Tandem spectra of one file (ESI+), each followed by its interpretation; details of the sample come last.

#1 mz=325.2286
'91.0547' '5' "C7H7+" | '132.0860' '2' | '148.0717' '3' | '148.1137' '2' "C10H14N+" | '149.0931' '2' | '161.9702' '2' | '168.9823' '2' | '224.9749' '3' | '227.0394' '2' | '230.0482' '2' | '233.1640' '24' "C14H21N2O+ (loss of C7H8)" | '234.1676' '5' | '249.0948' '3' | '268.1194' '2' | '283.0623' '2' | '289.0778' '2' | '294.2778' '2' | '325.2274' '100' "C21H29N2O+ (precursor)"
Assignment: Tentatively Denatonium, CC[N+](CC)(CC(=O)Nc1c(C)cccc1C)Cc1ccccc1 (C21H29N2O, [M]+). Retention 2.8 min.
Chance of each structure: Denatonium, CC[N+](CC)(CC(=O)Nc1c(C)cccc1C)Cc1ccccc1 as [M]+: 58% | Denatonium, CC[N+](CC)(CC([O-])=Nc1c(C)cccc1C)Cc1ccccc1 as [M+H]+: 3% | not listed: 39%

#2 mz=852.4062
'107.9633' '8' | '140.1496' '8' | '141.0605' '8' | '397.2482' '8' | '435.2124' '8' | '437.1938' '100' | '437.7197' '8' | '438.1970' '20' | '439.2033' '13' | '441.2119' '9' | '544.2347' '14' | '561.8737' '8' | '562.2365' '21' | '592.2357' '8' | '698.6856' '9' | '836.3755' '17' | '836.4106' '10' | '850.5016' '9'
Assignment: Tentative composition C48H60NaO12+. The selected precursor is its M+1 isotope peak. Retention 3.9 min.

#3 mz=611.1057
'101.1127' '6' | '155.0700' '7' "C8H11O3+" | '156.1387' '9' "C9H18NO+" | '157.0848' '18' "C8H13O3+" | '158.0879' '10' | '166.0342' '14' | '184.0433' '19' | '185.0410' '6' | '198.0553' '29' "C12H8NO2+" | '210.1474' '22' "C12H20NO2+" | '301.2491' '15' | '310.1660' '15' | '311.1693' '9' | '312.1799' '100' | '414.0608' '6' | '486.7670' '6' | '508.8356' '6' | '608.3922' '7'
Assignment: Tentative composition C24H33Cl2N2O8S2+. Retention 4.3 min.
Chance of each structure for C24H32Cl2N2O8S2 [M+H]+: Dolabellin, COC(=O)c1csc(C(OC(=O)C(C)C(CCCC(C)(Cl)Cl)OC(=O)c2csc(C(O)CO)n2)C(C)C)n1: 38% | not listed: 62%

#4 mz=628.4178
'100.1105' '10' "C6H14N+" | '156.1392' '7' "C9H18NO+" | '158.9576' '4' | '171.0660' '4' "C8H11O4+" | '199.0599' '5' "C9H11O5+" | '200.1625' '12' "C11H22NO2+" | '210.1485' '69' "C12H20NO2+" | '211.1521' '13' | '228.1598' '100' "C12H22NO3+" | '229.1634' '17' | '298.1656' '5' "C15H24NO5+" | '301.2459' '20' "C16H33N2O3+" | '302.2603' '4' | '326.1601' '69' "C16H24NO6+" | '327.1623' '7' | '328.1745' '10' | '401.2668' '13' "C20H37N2O6+" | '402.2735' '9'
Assignment: Tentative composition C32H58N3O9+. Retention 4.7 min.

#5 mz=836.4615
'107.0865' '3' "C8H11+" | '152.0719' '2' "C8H10NO2+" | '246.2200' '3' | '399.1330' '4' | '466.1753' '3' | '467.1761' '2' | '484.1888' '7' | '485.1963' '6' | '579.2581' '18' | '580.2632' '5' | '581.2582' '4' | '584.1088' '2' | '587.2664' '8' | '597.2755' '7' | '598.2767' '3' | '688.3211' '3' "C38H51NNaO7S+" | '833.4283' '5' | '836.4606' '100' "C43H67N5NaO8S+ (precursor)"
Assignment: Tentative composition C43H67N5NaO8S+. This ion alone may not settle the call. Retention 5.6 min.

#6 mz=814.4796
'104.0708' '12' "C4H10NO2+" | '114.0894' '6' | '137.1307' '9' "C10H17+" | '142.0844' '11' | '168.1019' '15' "C9H14NO2+" | '199.1447' '9' "C10H19N2O2+" | '258.2055' '18' "C14H28NO3+" | '331.1457' '8' | '359.1419' '15' | '371.2886' '11' "C20H39N2O4+" | '372.3031' '5' | '444.1933' '22' | '445.1933' '11' | '456.3483' '9' | '513.2767' '12' | '557.2777' '12' "C29H41N4O5S+" | '598.3339' '8' | '814.4777' '100' "C43H68N5O8S+ (precursor)"
Assignment: Tentative composition C43H68N5O8S+. Retention 5.6 min.
Chance of each structure for C43H67N5O8S [M+H]+: Apratoxin G, COc1ccc(CC2NC(=O)C(C)=CC3CSC(=N3)C(C)C(O)CC(C)CC(C(C)(C)C)OC(=O)C(C)N(C)C(=O)C(C(C)C)N(C)C(=O)C(C)N(C)C2=O)cc1: 38% | CCC(C)C1NC(=O)C(C)N(C)C(=O)C(Cc2ccc(OC)cc2)NC(=O)C(C)=CC2CSC(=N2)C(C)C(O)CC(C)CC(C(C)(C)C)OC(=O)C(C)N(C)C1=O: 13% | not listed: 49%

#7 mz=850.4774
'354.1577' '2' | '359.1321' '2' | '399.1335' '6' | '413.1679' '3' | '444.1960' '3' | '466.1779' '5' | '484.1876' '19' | '485.1894' '5' | '537.2543' '3' | '571.2890' '2' | '593.2752' '24' | '594.2830' '9' | '595.2826' '3' | '611.2930' '5' | '612.2866' '3' | '696.3393' '5' | '697.3423' '3' "C36H54N2NaO8S+" | '850.4742' '100' "C44H69N5NaO8S+ (precursor)"
Assignment: Tentative composition C44H69N5NaO8S+. This ion alone may not settle the call. Retention 6.3 min.

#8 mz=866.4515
'156.9464' '5' "C2H2KN2O2S+" | '265.1297' '4' | '413.1170' '4' | '416.2419' '4' | '428.1389' '5' | '502.1519' '5' | '504.1685' '5' | '584.3344' '7' | '609.2455' '18' | '610.2485' '8' | '665.8645' '6' | '682.3152' '5' | '793.7233' '4' | '808.1541' '5' | '817.3688' '4' | '864.4550' '7' | '864.9049' '5' | '866.4496' '100' "C44H69KN5O8S+ (precursor)"
Assignment: Tentative composition C44H69KN5O8S+. This ion alone may not settle the call. Retention 6.3 min.

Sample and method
Species: Cyanobacteria
Instrument: maXis
Preparation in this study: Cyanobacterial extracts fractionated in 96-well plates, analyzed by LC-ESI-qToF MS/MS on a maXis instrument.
Method: LC-ESI-qToF MS/MS, maXis
Dataset: Cyanobacteria
Accession: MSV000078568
